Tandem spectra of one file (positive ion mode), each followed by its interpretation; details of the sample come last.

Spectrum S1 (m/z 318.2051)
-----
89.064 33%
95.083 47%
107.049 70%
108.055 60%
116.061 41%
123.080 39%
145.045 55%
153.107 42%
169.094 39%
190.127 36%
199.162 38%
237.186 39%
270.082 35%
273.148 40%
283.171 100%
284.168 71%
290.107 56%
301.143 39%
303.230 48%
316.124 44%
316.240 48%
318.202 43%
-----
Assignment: Best ion formula, uncertain: C19H28NO3+. A better scan would help confirm this. Some main peaks are unassigned, so the spectrum may be mixed. Retention time: 4.5 min.

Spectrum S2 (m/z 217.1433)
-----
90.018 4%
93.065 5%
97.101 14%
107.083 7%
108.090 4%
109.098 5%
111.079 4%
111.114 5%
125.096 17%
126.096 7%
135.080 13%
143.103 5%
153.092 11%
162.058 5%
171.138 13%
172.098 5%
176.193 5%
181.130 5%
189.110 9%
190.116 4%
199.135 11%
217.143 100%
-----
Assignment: The ion is C11H21O4+. Retention time: 4.4 min.

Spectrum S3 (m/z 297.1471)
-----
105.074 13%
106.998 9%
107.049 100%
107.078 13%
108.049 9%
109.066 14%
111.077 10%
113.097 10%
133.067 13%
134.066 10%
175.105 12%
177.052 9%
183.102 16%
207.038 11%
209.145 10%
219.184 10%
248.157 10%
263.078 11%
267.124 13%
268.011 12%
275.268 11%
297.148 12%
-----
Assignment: Likely formula C19H20O3 ([M+H]+, ion C19H21O3+). Retention time: 4.5 min.

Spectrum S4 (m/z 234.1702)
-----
97.103 14%
107.088 11%
125.096 31% <C8H13O+>
126.095 11%
135.083 14%
136.076 12%
143.103 12%
153.090 11% <C9H13O2+>
163.148 11%
171.142 14%
172.103 11%
187.015 4%
193.043 9%
196.060 10%
199.129 15%
201.165 7%
202.096 4%
207.063 8%
217.103 11%
217.142 100% <C11H21O4+>
218.150 13%
219.155 10%
-----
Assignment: Tentatively azelaic acid monoethyl ester, CCOC(=O)CCCCCCCC(=O)O (C11H20O4, [M+NH4]+). A better scan would help confirm this. Retention time: 4.4 min.
Candidates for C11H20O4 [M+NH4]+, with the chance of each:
  azelaic acid monoethyl ester, CCOC(=O)CCCCCCCC(=O)O 0.62
  other 0.38

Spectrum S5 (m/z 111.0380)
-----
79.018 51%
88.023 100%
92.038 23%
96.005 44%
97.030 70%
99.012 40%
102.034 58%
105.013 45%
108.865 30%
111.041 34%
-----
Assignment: Not annotated. Retention time: 4.6 min.

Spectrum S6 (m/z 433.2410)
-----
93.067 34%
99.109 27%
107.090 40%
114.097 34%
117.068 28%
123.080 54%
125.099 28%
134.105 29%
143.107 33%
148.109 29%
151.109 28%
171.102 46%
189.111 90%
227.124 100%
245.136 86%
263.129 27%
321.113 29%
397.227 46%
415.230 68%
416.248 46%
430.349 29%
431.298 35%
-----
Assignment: The ion is C21H37O9+. A better scan would help confirm this. Some main peaks are unassigned, so the spectrum may be mixed. Retention time: 4.4 min.

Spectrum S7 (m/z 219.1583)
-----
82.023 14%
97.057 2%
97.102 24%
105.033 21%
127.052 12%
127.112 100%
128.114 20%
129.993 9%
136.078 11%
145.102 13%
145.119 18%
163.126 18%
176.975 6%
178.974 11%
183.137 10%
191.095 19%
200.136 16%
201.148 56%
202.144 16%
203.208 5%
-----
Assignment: [M+H]+ of MG 8:0, C11H22O4. Retention time: 4.4 min.

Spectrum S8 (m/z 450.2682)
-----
116.066 11%
140.063 11%
158.104 9%
160.072 10%
171.101 14% <C9H15O3+>
172.103 9%
183.095 13%
184.077 11% <C12H10NO+>
189.114 14%
210.115 9%
213.198 11%
227.128 53% <C12H19O4+>
228.129 12%
245.137 32% <C12H21O5+>
246.137 10%
364.174 10%
397.222 19% <C21H33O7+>
398.246 10%
415.232 100% <C21H35O8+>
415.286 20%
416.235 15%
433.244 10% <C21H37O9+>
-----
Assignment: Best ion formula, uncertain: C21H40NO9+. Retention time: 4.5 min.

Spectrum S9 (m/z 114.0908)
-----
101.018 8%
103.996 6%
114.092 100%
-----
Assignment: Best ion formula, uncertain: C6H12NO+. A better scan would help confirm this. Retention time: 4.4 min.

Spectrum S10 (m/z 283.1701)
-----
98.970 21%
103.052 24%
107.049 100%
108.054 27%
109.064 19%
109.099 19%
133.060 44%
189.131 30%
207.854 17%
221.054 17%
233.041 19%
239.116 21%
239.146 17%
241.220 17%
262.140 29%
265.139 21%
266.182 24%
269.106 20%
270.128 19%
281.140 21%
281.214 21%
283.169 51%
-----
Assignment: Best ion formula, uncertain: C19H23O2+. Some main peaks are unassigned, so the spectrum may be mixed. Retention time: 4.5 min.

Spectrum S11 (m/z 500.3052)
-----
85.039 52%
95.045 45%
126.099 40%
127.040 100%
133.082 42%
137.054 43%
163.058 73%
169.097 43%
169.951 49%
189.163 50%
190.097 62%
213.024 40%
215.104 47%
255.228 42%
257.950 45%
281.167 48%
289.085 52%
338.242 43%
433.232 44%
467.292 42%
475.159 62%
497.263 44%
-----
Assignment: Best ion formula, uncertain: C26H46NO6S+. A better scan would help confirm this. Some main peaks are unassigned, so the spectrum may be mixed. Retention time: 4.5 min.

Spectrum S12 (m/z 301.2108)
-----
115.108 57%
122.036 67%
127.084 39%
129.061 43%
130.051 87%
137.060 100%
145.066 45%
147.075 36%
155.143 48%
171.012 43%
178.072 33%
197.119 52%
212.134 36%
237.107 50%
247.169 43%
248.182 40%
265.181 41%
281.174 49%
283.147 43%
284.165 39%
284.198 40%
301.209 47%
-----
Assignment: The ion is C15H29N2O4+. A better scan would help confirm this. Some main peaks are unassigned, so the spectrum may be mixed. Retention time: 4.4 min.

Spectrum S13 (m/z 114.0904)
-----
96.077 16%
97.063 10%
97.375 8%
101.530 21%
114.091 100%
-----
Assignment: The ion is C6H12NO+. A better scan would help confirm this. Retention time: 4.6 min.

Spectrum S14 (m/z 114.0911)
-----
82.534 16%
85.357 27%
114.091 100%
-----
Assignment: Best ion formula, uncertain: C6H12NO+. A better scan would help confirm this. Retention time: 4.4 min.

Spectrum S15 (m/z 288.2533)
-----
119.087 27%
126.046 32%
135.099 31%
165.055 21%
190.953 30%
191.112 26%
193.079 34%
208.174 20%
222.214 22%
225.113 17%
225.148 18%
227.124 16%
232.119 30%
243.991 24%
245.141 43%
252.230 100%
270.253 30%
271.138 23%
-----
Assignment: Best ion formula, uncertain: C16H34NO3+. Some main peaks are unassigned, so the spectrum may be mixed. Retention time: 4.4 min.

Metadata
Species: Homo sapiens
Acquired on: maXis
Time: week 9
Clinical group: healthy
Method: C18 positive ESI, maXis Q-TOF
Material: skin swab, Face
Treatment: personal products resumed
Title: BP-Microbiome Skin samples 12 volunteers
Accession: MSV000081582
